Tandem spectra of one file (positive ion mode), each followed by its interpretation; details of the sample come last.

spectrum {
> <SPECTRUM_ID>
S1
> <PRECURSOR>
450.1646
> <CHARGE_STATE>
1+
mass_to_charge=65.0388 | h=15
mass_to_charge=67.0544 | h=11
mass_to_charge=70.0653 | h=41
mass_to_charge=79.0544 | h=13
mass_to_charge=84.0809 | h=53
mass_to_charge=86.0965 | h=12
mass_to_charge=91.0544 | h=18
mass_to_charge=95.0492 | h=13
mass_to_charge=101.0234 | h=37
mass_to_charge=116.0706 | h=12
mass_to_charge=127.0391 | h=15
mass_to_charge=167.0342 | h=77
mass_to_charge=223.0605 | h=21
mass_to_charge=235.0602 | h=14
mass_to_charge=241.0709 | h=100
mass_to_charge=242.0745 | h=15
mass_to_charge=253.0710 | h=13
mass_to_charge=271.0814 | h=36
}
Small ions: 127.0391 C6H7O3+, 116.0706 C5H10NO2+, 101.0234 C4H5O3+, 95.0492 C6H7O+, 91.0544 C7H7+, 86.0965 C5H12N+, 84.0809 C5H10N+, 79.0544 C6H7+, 70.0653 C4H8N+, 67.0544 C5H7+, 65.0388 C5H5+. Ranked ion formulas (unconfirmed): C17H29N3O9P+ (100% of fragment height); C15H32NO12S+ (96% of fragment height). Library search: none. tR 548 s. Energy setting: 53.

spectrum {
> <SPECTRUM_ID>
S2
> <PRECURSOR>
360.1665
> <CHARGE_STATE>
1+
mass_to_charge=67.0544 | h=13 | assignment=C5H7+
mass_to_charge=69.0337 | h=11 | assignment=C4H5O+
mass_to_charge=70.0653 | h=75 | assignment=C4H8N+
mass_to_charge=72.0809 | h=35 | assignment=C4H10N+
mass_to_charge=80.0497 | h=11 | assignment=C5H6N+
mass_to_charge=81.0337 | h=13 | assignment=C5H5O+
mass_to_charge=84.0809 | h=45 | assignment=C5H10N+
mass_to_charge=86.0965 | h=35 | assignment=C5H12N+
mass_to_charge=91.0544 | h=16 | assignment=C7H7+
mass_to_charge=111.0443 | h=17 | assignment=C6H7O2+
mass_to_charge=116.0706 | h=12 | assignment=C5H10NO2+
mass_to_charge=130.0866 | h=12 | assignment=C6H12NO2+
mass_to_charge=147.1130 | h=13
mass_to_charge=180.1022 | h=42 | assignment=C10H14NO2+
mass_to_charge=198.1130 | h=16 | assignment=C10H16NO3+
mass_to_charge=324.1442 | h=15 | assignment=C16H22NO6+ (2 H2O lost)
mass_to_charge=342.1549 | h=29 | assignment=C16H24NO7+ (H2O lost)
mass_to_charge=360.1647 | h=100 | assignment=C16H26NO8+ (precursor)
}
Tentative composition C16H26NO8+. The spectrum may be mixed. tR 548 s. Energy setting: 53.

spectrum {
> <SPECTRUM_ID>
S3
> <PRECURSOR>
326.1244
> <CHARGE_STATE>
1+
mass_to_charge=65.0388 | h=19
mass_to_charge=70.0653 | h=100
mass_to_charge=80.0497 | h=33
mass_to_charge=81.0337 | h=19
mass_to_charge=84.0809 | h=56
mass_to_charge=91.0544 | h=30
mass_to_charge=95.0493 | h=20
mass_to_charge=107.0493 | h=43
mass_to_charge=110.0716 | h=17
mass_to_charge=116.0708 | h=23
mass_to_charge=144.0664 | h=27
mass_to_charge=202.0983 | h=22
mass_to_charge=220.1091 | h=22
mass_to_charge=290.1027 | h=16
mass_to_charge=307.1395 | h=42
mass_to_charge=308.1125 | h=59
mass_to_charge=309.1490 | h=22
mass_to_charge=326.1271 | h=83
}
Mass differences fit 2 H2O to 290.1027. Ranked ion formulas (unconfirmed): C15H20NO7+ (73% of fragment height). Top candidate: [M+H]+ of C15H19NO7. If C15H20NO7+: main product ions: 308.1125 C15H18NO6+, 290.1027 C15H16NO5+, 144.0664 C6H10NO3+, 116.0708 C5H10NO2+, 107.0493 C7H7O+, 95.0493 C6H7O+, 91.0544 C7H7+, 84.0809 C5H10N+, 81.0337 C5H5O+, 80.0497 C5H6N+, 70.0653 C4H8N+, 65.0388 C5H5+. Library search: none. tR 548 s. Energy setting: 53.

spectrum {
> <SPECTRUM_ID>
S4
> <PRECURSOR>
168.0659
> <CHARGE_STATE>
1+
mass_to_charge=67.0544 | h=14 | assignment=C5H7+
mass_to_charge=80.0496 | h=12 | assignment=C5H6N+ (C3H4O3 lost)
mass_to_charge=81.0337 | h=5 | assignment=C5H5O+ (C3H5NO2 lost)
mass_to_charge=94.0653 | h=26 | assignment=C6H8N+ (C2H2O3 lost)
mass_to_charge=95.0493 | h=7 | assignment=C6H7O+ (C2H3NO2 lost)
mass_to_charge=95.0606 | h=5
mass_to_charge=96.0445 | h=29 | assignment=C5H6NO+ (C3H4O2 lost)
mass_to_charge=108.0446 | h=7 | assignment=C6H6NO+ (C2H4O2 lost)
mass_to_charge=110.0603 | h=5 | assignment=C6H8NO+ (C2H2O2 lost)
mass_to_charge=112.0395 | h=7 | assignment=C5H6NO2+ (C3H4O lost)
mass_to_charge=122.0602 | h=42 | assignment=C7H8NO+ (CH2O2 lost)
mass_to_charge=126.0222 | h=15
mass_to_charge=126.0550 | h=5 | assignment=C6H8NO2+ (C2H2O lost)
mass_to_charge=140.0345 | h=9 | assignment=C6H6NO3+ (C2H4 lost)
mass_to_charge=140.0709 | h=35 | assignment=C7H10NO2+ (CO lost)
mass_to_charge=150.0553 | h=58 | assignment=C8H8NO2+ (H2O lost)
mass_to_charge=151.0593 | h=5
mass_to_charge=168.0658 | h=100 | assignment=C8H10NO3+ (precursor)
}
Ion C8H10NO3+, likely [M+H]+ of C8H9NO3; structure open. tR 550 s. Energy setting: 53.
Structure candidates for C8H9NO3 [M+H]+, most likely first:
- 3-(5-hydroxy-2-pyridinyl)propanoic acid, O=C(O)CCc1ccc(O)cn1: 15%
- Pyridoxal, Cc1ncc(CO)c(C=O)c1O: 4%
- something else: 81%

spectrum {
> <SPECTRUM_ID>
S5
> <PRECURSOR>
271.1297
mass_to_charge=70.0653 | h=100 | assignment=C4H8N+
mass_to_charge=71.0493 | h=10 | assignment=C4H7O+
mass_to_charge=72.0810 | h=6 | assignment=C4H10N+
mass_to_charge=112.0759 | h=6 | assignment=C6H10NO+
mass_to_charge=114.0664 | h=20
mass_to_charge=116.0708 | h=24 | assignment=C5H10NO2+
mass_to_charge=134.0603 | h=5 | assignment=C8H8NO+
mass_to_charge=138.1028 | h=6
mass_to_charge=158.0815 | h=12 | assignment=C7H12NO3+
mass_to_charge=166.0979 | h=75
mass_to_charge=167.1017 | h=7
mass_to_charge=168.1134 | h=5
mass_to_charge=184.1086 | h=7
mass_to_charge=189.1027 | h=7 | assignment=C11H13N2O+ (CH6O4 lost)
mass_to_charge=229.1298 | h=38
mass_to_charge=235.1079 | h=6 | assignment=C12H15N2O3+ (2 H2O lost)
mass_to_charge=253.1286 | h=13
mass_to_charge=254.1018 | h=10 | assignment=C12H16NO5+ (NH3 lost)
}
Tentative composition C12H19N2O5+. This ion alone may not settle the call. The spectrum may be mixed. tR 551 s. Energy setting: 53.

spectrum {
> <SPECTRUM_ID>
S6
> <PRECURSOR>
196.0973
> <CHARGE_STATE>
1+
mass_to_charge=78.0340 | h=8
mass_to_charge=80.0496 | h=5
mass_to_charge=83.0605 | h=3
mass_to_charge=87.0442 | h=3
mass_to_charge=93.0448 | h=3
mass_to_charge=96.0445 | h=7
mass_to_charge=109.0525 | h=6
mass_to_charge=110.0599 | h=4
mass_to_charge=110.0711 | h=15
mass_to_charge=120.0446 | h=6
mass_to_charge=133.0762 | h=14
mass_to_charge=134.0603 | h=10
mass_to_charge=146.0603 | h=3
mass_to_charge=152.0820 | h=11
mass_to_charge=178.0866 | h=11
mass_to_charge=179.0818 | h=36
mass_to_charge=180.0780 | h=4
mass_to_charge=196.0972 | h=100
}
Tentative composition C10H14NO3+. This spectrum alone may not be enough to confirm it. tR 546 s. Energy setting: 53.

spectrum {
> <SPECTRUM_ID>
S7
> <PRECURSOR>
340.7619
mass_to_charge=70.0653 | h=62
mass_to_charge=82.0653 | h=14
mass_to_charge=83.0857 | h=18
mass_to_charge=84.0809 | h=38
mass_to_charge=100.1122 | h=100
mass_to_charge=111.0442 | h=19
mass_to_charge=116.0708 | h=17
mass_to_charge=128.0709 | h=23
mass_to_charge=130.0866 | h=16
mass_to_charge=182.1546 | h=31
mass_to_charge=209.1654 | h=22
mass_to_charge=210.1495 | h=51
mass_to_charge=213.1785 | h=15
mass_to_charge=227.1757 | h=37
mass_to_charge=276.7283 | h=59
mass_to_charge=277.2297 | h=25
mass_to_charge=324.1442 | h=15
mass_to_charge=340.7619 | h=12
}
Small ions: 130.0866 C6H12NO2+, 128.0709 C6H10NO2+, 116.0708 C5H10NO2+, 111.0442 C6H7O2+, 100.1122 C6H14N+, 84.0809 C5H10N+, 83.0857 C6H11+, 82.0653 C5H8N+, 70.0653 C4H8N+. No confident formula. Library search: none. The spectrum may be mixed. tR 548 s. Energy setting: 53.

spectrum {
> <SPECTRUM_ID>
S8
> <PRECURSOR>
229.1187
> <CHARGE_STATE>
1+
mass_to_charge=58.9953 | h=13
mass_to_charge=70.0653 | h=48 | assignment=C4H8N+
mass_to_charge=86.0601 | h=14 | assignment=C4H8NO+
mass_to_charge=98.0602 | h=23 | assignment=C5H8NO+
mass_to_charge=111.0442 | h=9 | assignment=C6H7O2+
mass_to_charge=126.0550 | h=12 | assignment=C6H8NO2+
mass_to_charge=133.0763 | h=11 | assignment=C8H9N2+ (C2H8O4 lost)
mass_to_charge=142.0866 | h=13 | assignment=C7H12NO2+ (C3H5NO2 lost)
mass_to_charge=147.0919 | h=8 | assignment=C9H11N2+ (CH6O4 lost)
mass_to_charge=151.0869 | h=14 | assignment=C8H11N2O+ (C2H6O3 lost)
mass_to_charge=175.0871 | h=14 | assignment=C10H11N2O+ (3 H2O lost)
mass_to_charge=183.0921 | h=10
mass_to_charge=184.0433 | h=36
mass_to_charge=193.0978 | h=30 | assignment=C10H13N2O2+ (2 H2O lost)
mass_to_charge=194.0819 | h=22 | assignment=C10H12NO3+ (H2O + NH3 lost)
mass_to_charge=211.1082 | h=35 | assignment=C10H15N2O3+ (H2O lost)
mass_to_charge=212.0914 | h=13 | assignment=C10H14NO4+ (NH3 lost)
mass_to_charge=229.1179 | h=100 | assignment=C10H17N2O4+ (precursor)
}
Ion C10H17N2O4+, likely [M+H]+ of C10H16N2O4; structure open. tR 540 s. Energy setting: 53.

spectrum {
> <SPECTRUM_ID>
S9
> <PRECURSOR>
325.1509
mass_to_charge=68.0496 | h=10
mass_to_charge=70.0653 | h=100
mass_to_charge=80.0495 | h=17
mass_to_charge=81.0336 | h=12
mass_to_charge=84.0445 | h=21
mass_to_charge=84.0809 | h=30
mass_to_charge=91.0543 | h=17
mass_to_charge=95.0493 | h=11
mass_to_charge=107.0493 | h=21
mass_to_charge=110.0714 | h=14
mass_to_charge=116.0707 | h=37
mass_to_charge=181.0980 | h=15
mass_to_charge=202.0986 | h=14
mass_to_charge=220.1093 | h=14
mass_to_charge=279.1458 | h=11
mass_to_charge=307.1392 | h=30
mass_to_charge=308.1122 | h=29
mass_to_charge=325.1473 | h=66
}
Ranked ion formulas (unconfirmed): C14H21N4O5+ (94% of fragment height). Top candidate: [M+H]+ of C14H20N4O5. If C14H21N4O5+: peaks explained: 279.1458 C13H19N4O3+, 220.1093 C11H14N3O2+, 202.0986 C11H12N3O+, 181.0980 C9H13N2O2+, 116.0707 C5H10NO2+, 110.0714 C5H8N3+, 107.0493 C7H7O+, 95.0493 C6H7O+, 91.0543 C7H7+, 84.0809 C5H10N+, 84.0445 C4H6NO+, 81.0336 C5H5O+, 80.0495 C5H6N+, 70.0653 C4H8N+, 68.0496 C4H6N+. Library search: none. The spectrum may be mixed. tR 541 s. Energy setting: 53.

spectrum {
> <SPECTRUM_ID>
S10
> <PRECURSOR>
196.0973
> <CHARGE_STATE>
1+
mass_to_charge=70.0653 | h=6 | assignment=C4H8N+
mass_to_charge=78.0340 | h=9 | assignment=C5H4N+
mass_to_charge=80.0496 | h=8 | assignment=C5H6N+
mass_to_charge=83.0604 | h=7
mass_to_charge=96.0445 | h=13 | assignment=C5H6NO+
mass_to_charge=109.0524 | h=7 | assignment=C6H7NO+•
mass_to_charge=110.0605 | h=5 | assignment=C6H8NO+ (C4H6O2 lost)
mass_to_charge=110.0714 | h=29
mass_to_charge=120.0446 | h=6 | assignment=C7H6NO+ (C3H8O2 lost)
mass_to_charge=126.0551 | h=27 | assignment=C6H8NO2+ (C4H6O lost)
mass_to_charge=133.0762 | h=16
mass_to_charge=134.0603 | h=11 | assignment=C8H8NO+ (C2H6O2 lost)
mass_to_charge=152.0706 | h=10 | assignment=C8H10NO2+ (C2H4O lost)
mass_to_charge=152.0820 | h=20
mass_to_charge=178.0866 | h=12 | assignment=C10H12NO2+ (H2O lost)
mass_to_charge=179.0816 | h=36
mass_to_charge=180.0777 | h=6 | assignment=C10H12O3+•
mass_to_charge=196.0972 | h=100 | assignment=C10H14NO3+ (precursor)
}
Tentative composition C10H14NO3+. This spectrum alone may not be enough to confirm it. tR 543 s. Energy setting: 53.

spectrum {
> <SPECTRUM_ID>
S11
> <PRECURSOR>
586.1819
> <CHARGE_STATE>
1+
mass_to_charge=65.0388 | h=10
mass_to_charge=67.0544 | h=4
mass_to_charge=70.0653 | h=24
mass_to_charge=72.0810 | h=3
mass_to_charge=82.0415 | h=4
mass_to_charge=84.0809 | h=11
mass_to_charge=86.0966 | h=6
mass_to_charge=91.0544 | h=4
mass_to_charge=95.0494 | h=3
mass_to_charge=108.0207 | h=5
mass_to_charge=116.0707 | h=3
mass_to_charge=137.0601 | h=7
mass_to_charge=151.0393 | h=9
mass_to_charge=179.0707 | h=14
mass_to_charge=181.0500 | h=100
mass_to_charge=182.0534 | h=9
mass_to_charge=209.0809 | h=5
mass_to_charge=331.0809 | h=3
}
Small ions: 137.0601 C8H9O2+, 86.0966 C5H12N+, 84.0809 C5H10N+, 70.0653 C4H8N+, 65.0388 C5H5+. No confident formula. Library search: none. tR 542 s. Energy setting: 53.

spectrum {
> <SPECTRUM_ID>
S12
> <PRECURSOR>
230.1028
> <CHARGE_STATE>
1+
mass_to_charge=58.0654 | h=13 | assignment=C3H8N+
mass_to_charge=58.9953 | h=17
mass_to_charge=60.0810 | h=10 | assignment=C3H10N+
mass_to_charge=69.0337 | h=9 | assignment=C4H5O+
mass_to_charge=70.0653 | h=100 | assignment=C4H8N+
mass_to_charge=71.0493 | h=9 | assignment=C4H7O+
mass_to_charge=86.0602 | h=16 | assignment=C4H8NO+
mass_to_charge=96.0808 | h=10 | assignment=C6H10N+
mass_to_charge=98.0602 | h=31 | assignment=C5H8NO+
mass_to_charge=111.0442 | h=22 | assignment=C6H7O2+
mass_to_charge=126.0551 | h=16 | assignment=C6H8NO2+
mass_to_charge=132.1133 | h=8
mass_to_charge=142.0865 | h=29 | assignment=C7H12NO2+ (C3H4O3 lost)
mass_to_charge=158.0968 | h=19
mass_to_charge=184.0432 | h=42
mass_to_charge=194.0818 | h=26 | assignment=C10H12NO3+ (2 H2O lost)
mass_to_charge=212.0919 | h=13 | assignment=C10H14NO4+ (H2O lost)
mass_to_charge=230.1002 | h=16 | assignment=C10H16NO5+ (precursor)
}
Tentative composition C10H16NO5+. The spectrum may be mixed. tR 550 s. Energy setting: 53.

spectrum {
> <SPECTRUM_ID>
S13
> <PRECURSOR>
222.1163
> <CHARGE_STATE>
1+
mass_to_charge=55.0545 | h=3 | assignment=C4H7+
mass_to_charge=59.0493 | h=1
mass_to_charge=67.0543 | h=1
mass_to_charge=83.0856 | h=15 | assignment=C6H11+
mass_to_charge=84.0890 | h=1
mass_to_charge=95.0495 | h=1
mass_to_charge=103.0542 | h=1
mass_to_charge=120.0810 | h=3 | assignment=C8H10N+
mass_to_charge=123.0112 | h=10 | assignment=C3H7O3S+ (C6H13N lost)
mass_to_charge=140.0378 | h=59 | assignment=C3H10NO3S+ (C6H10 lost)
mass_to_charge=141.0416 | h=2
mass_to_charge=148.0760 | h=2
mass_to_charge=149.0237 | h=1
mass_to_charge=162.0916 | h=1
mass_to_charge=166.0866 | h=1
mass_to_charge=190.0867 | h=1
mass_to_charge=204.1030 | h=2
mass_to_charge=222.1158 | h=100 | assignment=C9H20NO3S+ (precursor)
}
Tentatively CAPS, O=S(=O)(O)CCCNC1CCCCC1 (C9H19NO3S, [M+H]+). tR 540 s. Energy setting: 53.
Structure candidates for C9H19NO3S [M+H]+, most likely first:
- CAPS, O=S(=O)(O)CCCNC1CCCCC1: 69%
- something else: 31%

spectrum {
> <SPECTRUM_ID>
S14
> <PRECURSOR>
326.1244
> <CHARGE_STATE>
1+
mass_to_charge=67.0544 | h=11 | assignment=C5H7+
mass_to_charge=70.0653 | h=100 | assignment=C4H8N+
mass_to_charge=72.0809 | h=29 | assignment=C4H10N+
mass_to_charge=79.0544 | h=16 | assignment=C6H7+
mass_to_charge=80.0496 | h=13 | assignment=C5H6N+
mass_to_charge=81.0337 | h=11 | assignment=C5H5O+
mass_to_charge=84.0809 | h=35 | assignment=C5H10N+
mass_to_charge=91.0543 | h=24 | assignment=C7H7+
mass_to_charge=103.0543 | h=12 | assignment=C8H7+
mass_to_charge=105.0701 | h=11 | assignment=C8H9+
mass_to_charge=116.0708 | h=27 | assignment=C5H10NO2+
mass_to_charge=127.0392 | h=12 | assignment=C6H7O3+
mass_to_charge=130.0655 | h=18 | assignment=C9H8N+
mass_to_charge=132.0811 | h=60 | assignment=C9H10N+
mass_to_charge=178.0867 | h=58 | assignment=C10H12NO2+
mass_to_charge=202.1077 | h=17 | assignment=C9H16NO4+
mass_to_charge=214.1195 | h=13
mass_to_charge=310.1302 | h=18
}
Tentative composition C15H20NO7+. tR 548 s. Energy setting: 53.

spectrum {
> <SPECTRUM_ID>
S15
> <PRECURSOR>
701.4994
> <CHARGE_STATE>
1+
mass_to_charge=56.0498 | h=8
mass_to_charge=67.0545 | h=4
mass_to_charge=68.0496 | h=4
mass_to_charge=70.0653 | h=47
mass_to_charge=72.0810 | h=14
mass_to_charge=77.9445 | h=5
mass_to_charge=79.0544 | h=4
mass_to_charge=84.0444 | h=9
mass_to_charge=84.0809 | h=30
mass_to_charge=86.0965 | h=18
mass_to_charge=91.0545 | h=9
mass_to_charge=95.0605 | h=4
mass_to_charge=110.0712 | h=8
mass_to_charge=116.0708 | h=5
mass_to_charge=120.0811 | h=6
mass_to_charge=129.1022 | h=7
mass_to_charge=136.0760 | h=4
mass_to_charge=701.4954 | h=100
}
Small ions: 136.0760 C8H10NO+, 129.1022 C6H13N2O+, 120.0811 C8H10N+, 116.0708 C5H10NO2+, 110.0712 C5H8N3+, 95.0605 C5H7N2+, 91.0545 C7H7+, 86.0965 C5H12N+, 84.0809 C5H10N+, 84.0444 C4H6NO+, 79.0544 C6H7+, 72.0810 C4H10N+, 70.0653 C4H8N+, 68.0496 C4H6N+, 67.0545 C5H7+, 56.0498 C3H6N+. No confident formula. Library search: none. tR 539 s. Energy setting: 53.

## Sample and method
Organism listed for the study: Mus musculus
Instrument: Thermo Q Exactive Orbitrap
Study design: Germ-free NOD mice were colonized with stool microbiota from human trial participants who did or did not respond to short-chain fatty acid biotherapy. Stool metabolomes of the pups were compared between mice receiving responder and non-responder microbiota.
Preparation in this study: Stool homogenized in 50% acetonitrile, extracted with cold methanol containing labelled internal standards; 10 uL injected on HILIC (ZIC-pHILIC) LC-MS, Q Exactive Orbitrap, full scan with polarity switching, 85-1275 m/z; IDEOM processing.
Run details: material: Feces; chromatography: HILIC; Merck SeQuant ZIC-pHILIC (150 x 2.1mm,5um)
Title: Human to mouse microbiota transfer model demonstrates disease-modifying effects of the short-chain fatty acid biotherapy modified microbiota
